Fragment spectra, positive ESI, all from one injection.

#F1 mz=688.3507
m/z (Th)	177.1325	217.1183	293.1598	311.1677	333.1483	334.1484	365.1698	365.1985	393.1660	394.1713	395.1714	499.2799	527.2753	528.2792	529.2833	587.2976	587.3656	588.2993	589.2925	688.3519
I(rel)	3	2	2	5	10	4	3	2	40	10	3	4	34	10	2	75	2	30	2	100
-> Formula candidates: C33H54NO14+ (95% of fragment height). Retention 13.3 min.

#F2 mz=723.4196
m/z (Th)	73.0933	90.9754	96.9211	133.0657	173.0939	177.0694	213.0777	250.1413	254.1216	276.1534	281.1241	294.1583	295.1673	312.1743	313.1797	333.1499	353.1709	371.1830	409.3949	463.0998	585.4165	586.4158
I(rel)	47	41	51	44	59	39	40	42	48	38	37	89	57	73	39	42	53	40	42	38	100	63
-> Best ion formula, uncertain: C41H59N2O9+. This ion alone may not settle the call. (p = 0.68). Retention 13.2 min.

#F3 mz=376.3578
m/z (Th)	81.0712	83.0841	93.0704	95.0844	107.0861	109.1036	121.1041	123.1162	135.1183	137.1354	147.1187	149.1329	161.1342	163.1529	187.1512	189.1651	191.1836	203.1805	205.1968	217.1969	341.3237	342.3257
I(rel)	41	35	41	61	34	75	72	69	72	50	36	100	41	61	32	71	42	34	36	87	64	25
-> Main product ions: 217.1969 C16H25+, 149.1329 C11H17+. C25H46NO+; most likely C25H42O as [M+NH4]+. No structure assigned. (p = 0.86). Retention 14.4 min.

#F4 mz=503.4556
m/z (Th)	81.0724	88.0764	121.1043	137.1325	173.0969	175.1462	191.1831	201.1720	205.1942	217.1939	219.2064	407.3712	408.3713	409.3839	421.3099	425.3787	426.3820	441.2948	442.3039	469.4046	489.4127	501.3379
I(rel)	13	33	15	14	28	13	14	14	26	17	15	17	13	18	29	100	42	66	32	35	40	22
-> Best ion formula, uncertain: C32H59N2O2+. This ion alone may not settle the call. (p = 0.63). Retention 15.8 min.

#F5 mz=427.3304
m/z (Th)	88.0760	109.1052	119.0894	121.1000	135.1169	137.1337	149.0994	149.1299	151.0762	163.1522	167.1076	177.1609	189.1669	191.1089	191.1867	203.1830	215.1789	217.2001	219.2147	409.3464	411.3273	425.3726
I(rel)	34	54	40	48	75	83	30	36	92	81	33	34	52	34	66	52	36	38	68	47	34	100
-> By mass alone: 137.1337 C10H17+, 88.0760 C4H10NO+. Retention 15.2 min.

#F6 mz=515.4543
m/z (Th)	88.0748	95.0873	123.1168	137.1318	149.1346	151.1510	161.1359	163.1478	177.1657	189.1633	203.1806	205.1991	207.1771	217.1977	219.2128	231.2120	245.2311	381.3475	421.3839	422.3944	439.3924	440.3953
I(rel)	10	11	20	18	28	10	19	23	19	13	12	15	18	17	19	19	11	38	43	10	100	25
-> Best ion formula, uncertain: C33H59N2O2+. This ion alone may not settle the call. (p = 0.89). Retention 15.7 min.

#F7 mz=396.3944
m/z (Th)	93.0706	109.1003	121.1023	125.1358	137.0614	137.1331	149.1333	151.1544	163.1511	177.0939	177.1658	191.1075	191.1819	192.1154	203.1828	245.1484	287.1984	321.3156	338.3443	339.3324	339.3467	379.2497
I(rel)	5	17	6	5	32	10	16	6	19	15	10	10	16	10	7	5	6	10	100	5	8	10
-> Best ion formula, uncertain: C24H50N3O+. This ion alone may not settle the call. (p = 0.76). Retention 14.3 min.

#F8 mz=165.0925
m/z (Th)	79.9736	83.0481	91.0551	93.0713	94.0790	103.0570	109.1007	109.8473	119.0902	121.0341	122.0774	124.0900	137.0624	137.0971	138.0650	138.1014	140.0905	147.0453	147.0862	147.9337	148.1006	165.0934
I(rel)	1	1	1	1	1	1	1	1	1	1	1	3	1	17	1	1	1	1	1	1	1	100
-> Mass differences fit CO to 137.0971. By mass alone: 93.0713 C7H9+. Formula candidates: C10H13O2+ (39% of fragment height). Retention 15.8 min.

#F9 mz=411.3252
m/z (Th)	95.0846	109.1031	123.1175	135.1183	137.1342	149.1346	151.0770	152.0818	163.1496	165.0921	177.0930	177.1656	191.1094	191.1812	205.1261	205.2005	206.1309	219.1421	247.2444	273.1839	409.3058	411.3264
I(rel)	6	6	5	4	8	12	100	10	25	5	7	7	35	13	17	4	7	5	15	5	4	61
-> Composition C28H43O2+; not identified further. Much of the strong signal is not assigned to this ion. Retention 15.0 min.

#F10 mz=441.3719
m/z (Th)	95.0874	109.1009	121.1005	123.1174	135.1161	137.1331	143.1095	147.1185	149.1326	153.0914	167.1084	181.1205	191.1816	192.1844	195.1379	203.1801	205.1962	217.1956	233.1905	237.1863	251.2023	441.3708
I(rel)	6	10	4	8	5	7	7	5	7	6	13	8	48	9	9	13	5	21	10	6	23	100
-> Composition C30H49O2+; not identified further. (p = 1.00). Retention 15.3 min.

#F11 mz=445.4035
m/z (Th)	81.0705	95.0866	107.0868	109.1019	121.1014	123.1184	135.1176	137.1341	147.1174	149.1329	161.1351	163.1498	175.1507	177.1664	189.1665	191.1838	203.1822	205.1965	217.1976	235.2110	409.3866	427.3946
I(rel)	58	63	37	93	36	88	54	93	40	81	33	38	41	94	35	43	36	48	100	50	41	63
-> Mass differences fit H2O to 427.3946. Composition C30H53O2+; not identified further. (p = 1.00). Retention 15.9 min.

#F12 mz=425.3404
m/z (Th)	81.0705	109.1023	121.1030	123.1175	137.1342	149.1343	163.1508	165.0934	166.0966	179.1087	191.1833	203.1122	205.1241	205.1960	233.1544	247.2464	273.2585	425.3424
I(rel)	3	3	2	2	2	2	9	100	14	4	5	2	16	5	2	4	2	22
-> Best ion formula, uncertain: C29H45O2+. This ion alone may not settle the call. Much of the strong signal is not assigned to this ion. Retention 15.8 min.

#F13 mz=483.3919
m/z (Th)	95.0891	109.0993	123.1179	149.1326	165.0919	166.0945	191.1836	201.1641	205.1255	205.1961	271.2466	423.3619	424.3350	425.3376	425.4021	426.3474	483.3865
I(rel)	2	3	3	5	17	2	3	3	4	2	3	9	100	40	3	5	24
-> Formula candidates: C31H51N2O2+ (80% of fragment height). Retention 15.8 min.

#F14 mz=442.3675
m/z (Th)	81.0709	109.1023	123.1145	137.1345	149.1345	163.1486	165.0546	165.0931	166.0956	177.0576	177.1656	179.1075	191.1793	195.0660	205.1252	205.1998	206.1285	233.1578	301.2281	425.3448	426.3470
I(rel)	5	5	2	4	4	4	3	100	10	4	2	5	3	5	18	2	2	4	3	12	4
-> Best ion formula, uncertain: C29H48NO2+. This ion alone may not settle the call. Much of the strong signal is not assigned to this ion. Retention 15.8 min.

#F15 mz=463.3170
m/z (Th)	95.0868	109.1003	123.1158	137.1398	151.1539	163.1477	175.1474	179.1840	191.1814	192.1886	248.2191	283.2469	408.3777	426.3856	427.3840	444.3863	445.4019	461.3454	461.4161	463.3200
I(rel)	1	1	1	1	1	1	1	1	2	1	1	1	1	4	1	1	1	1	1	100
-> Composition C29H44NaO3+; not identified further. This ion alone may not settle the call. Retention 14.1 min.

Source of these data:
MS platform: Maxis II q-TOF
Preparation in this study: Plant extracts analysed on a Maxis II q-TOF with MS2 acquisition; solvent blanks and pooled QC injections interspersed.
Run type: pooled QC
Project: Various plant parts
